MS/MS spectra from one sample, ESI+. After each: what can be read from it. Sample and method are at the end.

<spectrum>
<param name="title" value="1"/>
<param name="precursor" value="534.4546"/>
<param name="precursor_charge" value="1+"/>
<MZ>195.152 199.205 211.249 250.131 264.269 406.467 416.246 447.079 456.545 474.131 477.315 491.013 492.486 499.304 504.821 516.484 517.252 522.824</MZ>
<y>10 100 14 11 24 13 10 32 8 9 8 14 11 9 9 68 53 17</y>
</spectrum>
Best ion formula, uncertain: C33H60NO4+. Much of the strong signal is not assigned to this ion. It comes off at 920 s.

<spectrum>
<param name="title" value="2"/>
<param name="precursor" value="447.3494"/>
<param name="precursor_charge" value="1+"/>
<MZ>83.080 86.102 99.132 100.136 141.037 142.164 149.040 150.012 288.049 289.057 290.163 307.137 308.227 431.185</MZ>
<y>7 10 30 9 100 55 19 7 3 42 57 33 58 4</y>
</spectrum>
Best ion formula, uncertain: C28H47O4+. This scan alone may not settle the call. Much of the strong signal is not assigned to this ion. It comes off at 920 s.

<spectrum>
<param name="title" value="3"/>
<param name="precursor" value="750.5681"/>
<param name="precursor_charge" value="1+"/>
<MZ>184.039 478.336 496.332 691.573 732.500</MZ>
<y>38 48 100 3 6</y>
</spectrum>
Best ion formula, uncertain: C40H81NO9P+. This scan alone may not settle the call. Much of the strong signal is not assigned to this ion. It comes off at 923 s.

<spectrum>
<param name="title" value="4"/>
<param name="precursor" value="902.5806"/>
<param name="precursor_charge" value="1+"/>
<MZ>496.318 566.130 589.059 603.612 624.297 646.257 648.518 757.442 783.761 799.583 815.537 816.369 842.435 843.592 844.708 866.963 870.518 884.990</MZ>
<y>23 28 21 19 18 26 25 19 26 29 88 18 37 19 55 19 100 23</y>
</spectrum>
Best ion formula, uncertain: C47H85NO13P+. It comes off at 925 s.

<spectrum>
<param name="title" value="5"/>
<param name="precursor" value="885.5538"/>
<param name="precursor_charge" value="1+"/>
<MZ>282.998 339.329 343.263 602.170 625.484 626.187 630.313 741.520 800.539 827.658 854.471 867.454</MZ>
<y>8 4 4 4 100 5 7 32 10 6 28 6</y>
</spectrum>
Likely the lipid PI 38:5 (C47H81O13P, [M+H]+). This scan alone may not settle the call. It comes off at 929 s.

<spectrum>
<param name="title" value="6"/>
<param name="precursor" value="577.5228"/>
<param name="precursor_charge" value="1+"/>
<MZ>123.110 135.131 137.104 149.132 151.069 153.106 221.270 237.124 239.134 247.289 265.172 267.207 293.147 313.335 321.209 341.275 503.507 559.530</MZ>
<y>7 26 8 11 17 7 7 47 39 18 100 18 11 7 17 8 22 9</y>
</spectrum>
Composition C37H69O4+; not identified further. This scan alone may not settle the call. Much of the strong signal is not assigned to this ion. It comes off at 931 s.

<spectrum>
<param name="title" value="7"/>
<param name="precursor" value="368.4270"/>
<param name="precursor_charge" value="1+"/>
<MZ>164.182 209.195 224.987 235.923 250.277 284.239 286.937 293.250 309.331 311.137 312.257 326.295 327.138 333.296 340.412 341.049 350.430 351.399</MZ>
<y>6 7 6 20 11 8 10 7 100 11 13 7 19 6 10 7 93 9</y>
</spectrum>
Best ion formula, uncertain: C25H54N+. Much of the strong signal is not assigned to this ion. It comes off at 934 s.

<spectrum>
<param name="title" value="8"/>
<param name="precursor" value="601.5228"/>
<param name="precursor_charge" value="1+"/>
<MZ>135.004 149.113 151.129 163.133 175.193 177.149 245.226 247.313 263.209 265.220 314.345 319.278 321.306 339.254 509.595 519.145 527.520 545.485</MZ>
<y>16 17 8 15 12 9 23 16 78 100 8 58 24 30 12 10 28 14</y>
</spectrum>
Best ion formula, uncertain: C39H69O4+. This scan alone may not settle the call. Much of the strong signal is not assigned to this ion. It comes off at 936 s.

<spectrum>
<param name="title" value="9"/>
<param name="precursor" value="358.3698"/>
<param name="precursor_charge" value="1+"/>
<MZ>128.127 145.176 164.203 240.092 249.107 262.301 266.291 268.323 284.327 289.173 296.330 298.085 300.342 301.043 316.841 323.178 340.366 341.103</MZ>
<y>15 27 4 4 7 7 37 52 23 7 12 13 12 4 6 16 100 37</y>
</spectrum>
Best ion formula, uncertain: C22H48NO2+. It comes off at 938 s.

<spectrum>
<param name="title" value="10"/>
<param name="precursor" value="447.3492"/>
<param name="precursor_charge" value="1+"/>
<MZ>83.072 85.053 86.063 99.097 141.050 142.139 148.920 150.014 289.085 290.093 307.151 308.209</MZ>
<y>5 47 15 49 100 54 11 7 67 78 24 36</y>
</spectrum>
Best ion formula, uncertain: C28H47O4+. This scan alone may not settle the call. Much of the strong signal is not assigned to this ion. It comes off at 941 s.

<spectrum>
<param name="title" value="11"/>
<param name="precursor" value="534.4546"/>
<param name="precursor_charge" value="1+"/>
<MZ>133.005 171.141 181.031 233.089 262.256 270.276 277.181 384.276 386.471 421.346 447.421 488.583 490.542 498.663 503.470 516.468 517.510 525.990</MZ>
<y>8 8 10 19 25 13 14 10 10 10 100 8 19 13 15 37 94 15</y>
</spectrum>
Best ion formula, uncertain: C33H60NO4+. Much of the strong signal is not assigned to this ion. It comes off at 941 s.

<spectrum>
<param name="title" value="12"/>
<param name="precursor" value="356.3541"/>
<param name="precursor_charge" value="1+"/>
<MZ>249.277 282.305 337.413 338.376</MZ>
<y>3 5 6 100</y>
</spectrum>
Composition C22H46NO2+; not identified further. Much of the strong signal is not assigned to this ion. It comes off at 943 s.

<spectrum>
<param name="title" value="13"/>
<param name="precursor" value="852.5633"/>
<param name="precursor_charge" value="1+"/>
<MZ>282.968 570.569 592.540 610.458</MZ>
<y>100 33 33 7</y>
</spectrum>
Best ion formula, uncertain: C43H83NO13P+. This scan alone may not settle the call. It comes off at 943 s.

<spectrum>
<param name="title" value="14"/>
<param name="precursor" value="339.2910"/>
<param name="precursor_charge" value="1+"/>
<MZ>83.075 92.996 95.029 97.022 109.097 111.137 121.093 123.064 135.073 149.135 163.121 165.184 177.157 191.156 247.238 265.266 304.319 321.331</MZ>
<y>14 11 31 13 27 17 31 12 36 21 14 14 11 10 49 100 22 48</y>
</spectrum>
Composition C21H39O3+; not identified further. This scan alone may not settle the call. Much of the strong signal is not assigned to this ion. It comes off at 949 s.

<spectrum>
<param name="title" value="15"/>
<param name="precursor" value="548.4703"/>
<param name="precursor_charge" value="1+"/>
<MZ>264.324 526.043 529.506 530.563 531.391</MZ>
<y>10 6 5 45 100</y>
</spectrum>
Best ion formula, uncertain: C34H62NO4+. This scan alone may not settle the call. Much of the strong signal is not assigned to this ion. It comes off at 949 s.

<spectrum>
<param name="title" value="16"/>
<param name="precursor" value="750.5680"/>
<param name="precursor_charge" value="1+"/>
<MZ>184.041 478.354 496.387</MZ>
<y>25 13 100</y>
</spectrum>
Best ion formula, uncertain: C40H81NO9P+. It comes off at 958 s.

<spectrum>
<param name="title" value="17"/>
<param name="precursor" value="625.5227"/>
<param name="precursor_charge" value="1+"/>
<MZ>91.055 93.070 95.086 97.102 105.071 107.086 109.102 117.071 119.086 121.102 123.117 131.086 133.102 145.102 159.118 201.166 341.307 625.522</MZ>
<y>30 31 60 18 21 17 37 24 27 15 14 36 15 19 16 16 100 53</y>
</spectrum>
Best ion formula, uncertain: C41H69O4+. It comes off at 960 s.

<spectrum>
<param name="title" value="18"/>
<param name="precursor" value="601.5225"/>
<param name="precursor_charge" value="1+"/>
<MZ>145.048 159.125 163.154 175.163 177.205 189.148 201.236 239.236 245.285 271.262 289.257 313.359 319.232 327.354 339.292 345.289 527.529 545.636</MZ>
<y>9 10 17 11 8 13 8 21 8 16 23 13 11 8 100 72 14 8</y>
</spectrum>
Best ion formula, uncertain: C39H69O4+. Much of the strong signal is not assigned to this ion. It comes off at 961 s.

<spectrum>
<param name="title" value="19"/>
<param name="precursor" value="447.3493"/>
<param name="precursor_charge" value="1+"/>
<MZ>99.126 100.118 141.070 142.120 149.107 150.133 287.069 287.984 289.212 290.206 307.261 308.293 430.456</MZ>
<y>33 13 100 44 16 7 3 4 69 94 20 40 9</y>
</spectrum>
Best ion formula, uncertain: C28H47O4+. Much of the strong signal is not assigned to this ion. It comes off at 964 s.

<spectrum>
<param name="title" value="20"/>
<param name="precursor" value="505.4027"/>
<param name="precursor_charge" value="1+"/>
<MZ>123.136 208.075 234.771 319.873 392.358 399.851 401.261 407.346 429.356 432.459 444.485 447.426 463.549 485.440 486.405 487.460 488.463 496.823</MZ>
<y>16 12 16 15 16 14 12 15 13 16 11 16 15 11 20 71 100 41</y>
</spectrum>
Best ion formula, uncertain: C30H53N2O4+. This scan alone may not settle the call. Much of the strong signal is not assigned to this ion. It comes off at 965 s.

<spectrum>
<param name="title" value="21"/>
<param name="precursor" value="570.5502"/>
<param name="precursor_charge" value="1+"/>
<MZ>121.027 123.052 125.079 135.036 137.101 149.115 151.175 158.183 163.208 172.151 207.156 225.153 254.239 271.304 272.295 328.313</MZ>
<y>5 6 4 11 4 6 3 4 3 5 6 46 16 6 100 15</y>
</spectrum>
Tentative formulas, best first: C35H72NO4+ 0.14. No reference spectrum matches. It comes off at 969 s.

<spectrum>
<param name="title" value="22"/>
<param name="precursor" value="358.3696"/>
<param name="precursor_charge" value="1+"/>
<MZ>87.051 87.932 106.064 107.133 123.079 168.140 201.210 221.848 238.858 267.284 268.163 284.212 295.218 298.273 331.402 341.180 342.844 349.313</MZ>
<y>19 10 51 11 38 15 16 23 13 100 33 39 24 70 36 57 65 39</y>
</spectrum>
Best ion formula, uncertain: C22H48NO2+. Much of the strong signal is not assigned to this ion. It comes off at 970 s.

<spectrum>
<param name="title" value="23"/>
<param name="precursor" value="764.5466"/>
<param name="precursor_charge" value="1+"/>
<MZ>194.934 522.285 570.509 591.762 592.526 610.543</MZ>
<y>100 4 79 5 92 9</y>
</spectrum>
Best ion formula, uncertain: C40H79NO10P+. This scan alone may not settle the call. It comes off at 970 s.

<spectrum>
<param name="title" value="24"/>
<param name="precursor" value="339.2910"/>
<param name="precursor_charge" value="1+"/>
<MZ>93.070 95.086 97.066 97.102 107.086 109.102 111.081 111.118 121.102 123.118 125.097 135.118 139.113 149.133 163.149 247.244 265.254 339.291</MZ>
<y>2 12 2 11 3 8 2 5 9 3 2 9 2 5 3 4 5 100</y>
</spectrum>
C21H39O3+; most likely C21H40O4 as [M+H-H2O]+. No structure assigned. It comes off at 970 s.

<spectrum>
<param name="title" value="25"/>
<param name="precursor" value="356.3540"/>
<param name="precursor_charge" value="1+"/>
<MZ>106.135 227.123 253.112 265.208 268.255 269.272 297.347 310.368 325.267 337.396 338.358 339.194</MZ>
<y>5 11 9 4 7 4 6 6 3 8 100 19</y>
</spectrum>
Best ion formula, uncertain: C22H46NO2+. Much of the strong signal is not assigned to this ion. It comes off at 972 s.

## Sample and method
Organism: Homo sapiens
Instrument: LTQ Orbitrap Velos
Study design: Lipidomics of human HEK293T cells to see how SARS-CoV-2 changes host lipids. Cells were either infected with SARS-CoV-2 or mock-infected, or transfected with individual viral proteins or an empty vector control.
Run details: treatment: viral protein NSP10 plasmid; strain: HEK293T; time: 48 h; material: cells
Title: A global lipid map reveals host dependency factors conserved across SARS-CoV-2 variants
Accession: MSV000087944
